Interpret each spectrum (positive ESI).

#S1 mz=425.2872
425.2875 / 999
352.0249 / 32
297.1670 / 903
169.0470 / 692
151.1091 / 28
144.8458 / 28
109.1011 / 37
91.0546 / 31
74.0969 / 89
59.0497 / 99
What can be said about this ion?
C22H42NaO6+; most likely C22H42O6 as [M+Na]+. No structure assigned. RT 9.8 min.

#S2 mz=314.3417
314.3419 / 126 = precursor
296.3619 / 17
296.3312 / 999 = C20H42N+
127.0206 / 12
111.1170 / 34
97.1016 / 61 = C7H13+
85.1016 / 24
83.0857 / 59 = C6H11+
80.9483 / 17
71.0860 / 51 = C5H11+
69.0705 / 119 = C5H9+
58.0659 / 22
57.0706 / 99 = C4H9+
55.0548 / 41 = C4H7+
Identity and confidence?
Tentatively the lipid SPB 20:0;O (C20H43NO, [M+H]+). RT 9.6 min.

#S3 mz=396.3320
239.1488 / 203 = C10H23O6+
191.8134 / 23
177.1120 / 64 = C8H17O4+
151.0963 / 48 = C6H15O4+
133.0861 / 444 = C6H13O3+
107.0696 / 24
103.0842 / 23
89.0602 / 999 = C4H9O2+
85.1017 / 124 = C6H13+
84.0136 / 24
74.0972 / 152
71.0861 / 174 = C5H11+
57.0705 / 164 = C4H9+
50.0096 / 20
What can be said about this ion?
Tentatively 2-[2-[2-[2-(2-decoxyethoxy)ethoxy]ethoxy]ethoxy]ethanol, CCCCCCCCCCOCCOCCOCCOCCOCCO or a related isomer (C20H42O6, [M+NH4]+). Class: Organooxygen compounds. RT 9.9 min.
Possible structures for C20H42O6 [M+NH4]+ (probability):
- 2-[2-[2-[2-(2-decoxyethoxy)ethoxy]ethoxy]ethoxy]ethanol, CCCCCCCCCCOCCOCCOCCOCCOCCO: 50%
- CCCCC(C)CCCCOCCOCCOCCOCCOCCO: 6%
- CCCCCCC(C)CCOCCOCCOCCOCCOCCO: 5%
- CC(C)CCCCCCCOCCOCCOCCOCCOCCO: 4%
- CCCCCC(C)CCCOCCOCCOCCOCCOCCO: 4%
- none of these: 31%

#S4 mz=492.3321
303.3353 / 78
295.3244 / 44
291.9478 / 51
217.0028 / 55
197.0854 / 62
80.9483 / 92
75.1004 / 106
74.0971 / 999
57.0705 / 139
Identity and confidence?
Low-mass fragments fit 74.0971 C4H12N+, 57.0705 C4H9+. Tentative formulas, best first: C28H46NO6+ (49% of fragment height). RT 10.4 min.

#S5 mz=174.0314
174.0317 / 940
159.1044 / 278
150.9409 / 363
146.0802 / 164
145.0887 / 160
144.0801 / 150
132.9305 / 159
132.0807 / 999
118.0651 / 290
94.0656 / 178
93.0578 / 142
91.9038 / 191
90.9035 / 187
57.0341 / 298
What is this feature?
Mass differences fit HPO3 to 94.0656. Low-mass fragments fit 94.0656 C6H8N+, 57.0341 C3H5O+. RT 9.5 min.

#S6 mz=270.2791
270.2784 / 999 = precursor
217.7925 / 111
217.7670 / 300
199.9937 / 66
158.1543 / 358 = C9H20NO+
142.9377 / 85
127.9120 / 58
117.8815 / 57
102.0916 / 83 = C5H12NO+
96.0895 / 56
95.0854 / 53 = C7H11+
71.0859 / 82 = C5H11+
69.0701 / 70 = C5H9+
57.0704 / 176 = C4H9+
Annotation?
Tentative composition C17H36NO+. RT 10.5 min.
Possible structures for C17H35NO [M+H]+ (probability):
- Capsi-amide, CC(=O)NCCCCCCCCCCCCC(C)C: 10%
- N-Methyl hexadecanamide, CCCCCCCCCCCCCCCC(=O)NC: 8%
- N-dodecylpentanamide, CCCCCCCCCCCCNC(=O)CCCC: 8%
- none of these: 74%

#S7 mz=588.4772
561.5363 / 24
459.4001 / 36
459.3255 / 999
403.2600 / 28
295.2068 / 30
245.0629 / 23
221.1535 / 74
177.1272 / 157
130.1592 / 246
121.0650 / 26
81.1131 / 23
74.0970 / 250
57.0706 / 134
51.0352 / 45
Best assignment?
Low-mass fragments fit 130.1592 C8H20N+, 74.0970 C4H12N+. RT 9.8 min.

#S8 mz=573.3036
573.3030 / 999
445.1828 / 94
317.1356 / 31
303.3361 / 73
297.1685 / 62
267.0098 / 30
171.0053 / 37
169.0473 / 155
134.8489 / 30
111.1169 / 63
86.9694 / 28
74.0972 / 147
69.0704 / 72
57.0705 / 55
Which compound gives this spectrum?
Low-mass fragments fit 111.1169 C8H15+, 69.0704 C5H9+, 57.0705 C4H9+. RT 10.3 min.

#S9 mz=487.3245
429.3217 / 999 = C24H45O6+
386.1201 / 233
139.0762 / 195 = C8H11O2+
74.0970 / 928
57.0705 / 206 = C4H9+
Identity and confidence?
C24H48NaO8+; most likely C24H48O8 as [M+Na]+. No structure assigned. This scan alone may not settle the call. RT 10.5 min.
Possible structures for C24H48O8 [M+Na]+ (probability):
- 3,6,9,12,15,18-Hexaoxatriacontanoic acid, CCCCCCCCCCCCOCCOCCOCCOCCOCCOCC(=O)O: 23%
- none of these: 77%

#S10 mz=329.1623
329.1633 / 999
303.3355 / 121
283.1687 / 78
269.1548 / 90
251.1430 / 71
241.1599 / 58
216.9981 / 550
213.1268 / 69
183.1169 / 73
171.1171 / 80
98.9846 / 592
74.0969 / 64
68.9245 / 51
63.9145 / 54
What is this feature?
Composition C20H22N2NaO+; not identified further. This ion alone may not settle the call. RT 9.2 min.

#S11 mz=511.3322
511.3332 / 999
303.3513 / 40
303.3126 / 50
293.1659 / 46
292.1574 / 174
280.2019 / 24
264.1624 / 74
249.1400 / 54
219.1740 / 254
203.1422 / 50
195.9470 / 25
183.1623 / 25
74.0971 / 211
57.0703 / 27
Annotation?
Low-mass fragments fit 74.0971 C4H12N+, 57.0703 C4H9+. RT 9.3 min.

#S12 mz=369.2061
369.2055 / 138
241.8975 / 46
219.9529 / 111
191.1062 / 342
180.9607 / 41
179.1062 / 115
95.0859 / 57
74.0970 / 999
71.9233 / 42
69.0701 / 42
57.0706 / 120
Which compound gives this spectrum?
Low-mass fragments fit 95.0859 C7H11+, 74.0970 C4H12N+. RT 10.0 min.

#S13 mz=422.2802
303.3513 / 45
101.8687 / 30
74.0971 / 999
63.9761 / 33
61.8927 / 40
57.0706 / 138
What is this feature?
Low-mass fragments fit 74.0971 C4H12N+. Tentative formulas, best first: C26H36N3O2+ (47% of fragment height). RT 9.1 min.

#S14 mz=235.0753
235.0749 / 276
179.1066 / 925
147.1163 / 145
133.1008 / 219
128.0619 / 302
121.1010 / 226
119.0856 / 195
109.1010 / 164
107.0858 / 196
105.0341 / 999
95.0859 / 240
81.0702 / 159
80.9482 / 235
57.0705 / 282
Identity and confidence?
Low-mass fragments fit 107.0858 C8H11+, 95.0859 C7H11+, 81.0702 C6H9+, 57.0705 C4H9+. RT 9.8 min.

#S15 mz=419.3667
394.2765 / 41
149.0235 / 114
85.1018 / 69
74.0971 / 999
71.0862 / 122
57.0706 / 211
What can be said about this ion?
Low-mass fragments fit 149.0235 C8H5O3+, 85.1018 C6H13+, 74.0971 C4H12N+, 71.0862 C5H11+. Tentative formulas, best first: C23H51N2O2S+ (62% of fragment height). RT 10.2 min.

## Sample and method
Source given for the study: environmental samples
Acquired on: Q Exactive
Sample: material: seawater dissolved organic matter (PPL extract); setting: CTD cast seawater; method: LC-MS/MS positive mode, Q Exactive
Title: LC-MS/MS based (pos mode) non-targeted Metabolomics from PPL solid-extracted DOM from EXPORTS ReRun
